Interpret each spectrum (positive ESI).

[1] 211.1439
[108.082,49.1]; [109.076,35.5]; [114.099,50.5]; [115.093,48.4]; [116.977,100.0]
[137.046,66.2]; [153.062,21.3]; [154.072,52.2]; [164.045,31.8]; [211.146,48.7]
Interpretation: Tentative composition C11H19N2O2+. The call may need more than this one scan. Some main peaks are unassigned, so the spectrum may be mixed. Elutes at 5.3 min.

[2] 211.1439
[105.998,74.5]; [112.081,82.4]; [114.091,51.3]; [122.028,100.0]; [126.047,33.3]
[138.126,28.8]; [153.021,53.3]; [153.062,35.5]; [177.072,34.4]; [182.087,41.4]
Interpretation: Tentative composition C11H19N2O2+. Some main peaks are unassigned, so the spectrum may be mixed. Elutes at 5.5 min.

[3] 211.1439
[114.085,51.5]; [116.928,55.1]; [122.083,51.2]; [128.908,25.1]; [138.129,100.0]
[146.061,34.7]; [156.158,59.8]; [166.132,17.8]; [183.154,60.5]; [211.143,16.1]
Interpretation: Tentative composition C11H19N2O2+. A better scan would help confirm this. Some main peaks are unassigned, so the spectrum may be mixed. Elutes at 5.8 min.

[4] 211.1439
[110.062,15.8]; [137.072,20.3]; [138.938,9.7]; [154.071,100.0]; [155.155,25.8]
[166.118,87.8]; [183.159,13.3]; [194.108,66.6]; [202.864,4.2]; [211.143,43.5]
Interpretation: Tentative composition C11H19N2O2+. A better scan would help confirm this. Some main peaks are unassigned, so the spectrum may be mixed. Elutes at 5.9 min.

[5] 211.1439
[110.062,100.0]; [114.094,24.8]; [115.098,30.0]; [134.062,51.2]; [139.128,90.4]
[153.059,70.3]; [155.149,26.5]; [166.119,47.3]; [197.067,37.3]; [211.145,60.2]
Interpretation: Tentative composition C11H19N2O2+. A better scan would help confirm this. Some main peaks are unassigned, so the spectrum may be mixed. Elutes at 5.9 min.

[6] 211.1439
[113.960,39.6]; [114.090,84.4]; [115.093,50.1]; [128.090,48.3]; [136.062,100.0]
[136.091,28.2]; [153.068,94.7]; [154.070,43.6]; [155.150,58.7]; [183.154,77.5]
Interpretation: Tentatively Cyclo(proline-leucine), CC(C)CC1NC(=O)C2CCCN2C1=O or a related isomer (C11H18N2O2, [M+H]+). Some main peaks are unassigned, so the spectrum may be mixed. Elutes at 5.9 min.

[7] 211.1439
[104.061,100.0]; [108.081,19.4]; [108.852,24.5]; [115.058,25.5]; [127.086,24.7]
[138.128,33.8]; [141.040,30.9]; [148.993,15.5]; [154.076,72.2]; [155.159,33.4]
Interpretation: Tentative composition C11H19N2O2+. A better scan would help confirm this. Some main peaks are unassigned, so the spectrum may be mixed. Elutes at 6.0 min.

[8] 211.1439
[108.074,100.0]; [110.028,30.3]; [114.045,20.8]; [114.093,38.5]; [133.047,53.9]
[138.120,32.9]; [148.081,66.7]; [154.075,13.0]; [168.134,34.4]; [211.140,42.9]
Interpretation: Tentative composition C11H19N2O2+. A better scan would help confirm this. Some main peaks are unassigned, so the spectrum may be mixed. Elutes at 6.1 min.

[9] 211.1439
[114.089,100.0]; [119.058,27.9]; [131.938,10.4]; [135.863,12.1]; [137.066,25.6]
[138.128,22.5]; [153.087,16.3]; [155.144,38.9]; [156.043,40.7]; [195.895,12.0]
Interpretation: Tentative composition C11H19N2O2+. A better scan would help confirm this. Some main peaks are unassigned, so the spectrum may be mixed. Elutes at 6.1 min.

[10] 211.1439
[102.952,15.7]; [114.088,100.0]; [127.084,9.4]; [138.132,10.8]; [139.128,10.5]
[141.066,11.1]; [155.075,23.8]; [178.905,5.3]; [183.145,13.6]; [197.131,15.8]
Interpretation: Tentative composition C11H19N2O2+. Some main peaks are unassigned, so the spectrum may be mixed. Elutes at 6.2 min.

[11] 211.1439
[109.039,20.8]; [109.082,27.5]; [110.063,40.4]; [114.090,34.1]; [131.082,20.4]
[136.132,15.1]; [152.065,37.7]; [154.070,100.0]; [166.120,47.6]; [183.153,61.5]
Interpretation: Tentative composition C11H19N2O2+. Some main peaks are unassigned, so the spectrum may be mixed. Elutes at 6.3 min.

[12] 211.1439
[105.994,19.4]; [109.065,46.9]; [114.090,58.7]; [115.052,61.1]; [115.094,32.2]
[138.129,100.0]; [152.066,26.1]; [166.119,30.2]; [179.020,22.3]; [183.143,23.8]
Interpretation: Composition C11H19N2O2+; not identified further. A better scan would help confirm this. Some main peaks are unassigned, so the spectrum may be mixed. Elutes at 6.4 min.

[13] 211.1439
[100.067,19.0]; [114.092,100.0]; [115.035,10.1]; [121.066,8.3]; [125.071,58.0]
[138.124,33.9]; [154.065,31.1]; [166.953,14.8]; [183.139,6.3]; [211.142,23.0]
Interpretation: Tentatively Cyclo(proline-leucine), CC(C)CC1NC(=O)C2CCCN2C1=O or a related isomer (C11H18N2O2, [M+H]+). Estimated probability 0.67. Elutes at 6.5 min.
Possible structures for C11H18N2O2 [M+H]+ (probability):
- Cyclo(proline-leucine), CC(C)CC1NC(=O)C2CCCN2C1=O (0.44)
- other (0.56)
Peak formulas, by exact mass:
- 114.092 C6H12NO+ (C5H7NO lost)
- 121.066 C8H9O+ (C3H10N2O lost)
- 125.071 C6H9N2O+ (C5H10O lost)
- 211.142 C11H19N2O2+ precursor

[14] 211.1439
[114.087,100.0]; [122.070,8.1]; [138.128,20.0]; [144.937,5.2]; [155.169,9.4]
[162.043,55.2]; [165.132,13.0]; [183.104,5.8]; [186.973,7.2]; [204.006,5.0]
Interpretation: Tentative composition C11H19N2O2+. Some main peaks are unassigned, so the spectrum may be mixed. Elutes at 6.5 min.

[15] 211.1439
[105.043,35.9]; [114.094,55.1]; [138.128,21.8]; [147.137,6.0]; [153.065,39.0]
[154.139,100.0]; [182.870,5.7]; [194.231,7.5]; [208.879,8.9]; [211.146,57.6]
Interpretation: Tentative composition C11H19N2O2+. Some main peaks are unassigned, so the spectrum may be mixed. Elutes at 6.6 min.

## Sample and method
Source: Salinispora
Instrument: 6520 Quadrupole Time-of-Flight LC/MS
Study: Molecular networking and pattern-based genome mining improves discovery of biosynthetic gene clusters and their products from Salinispora
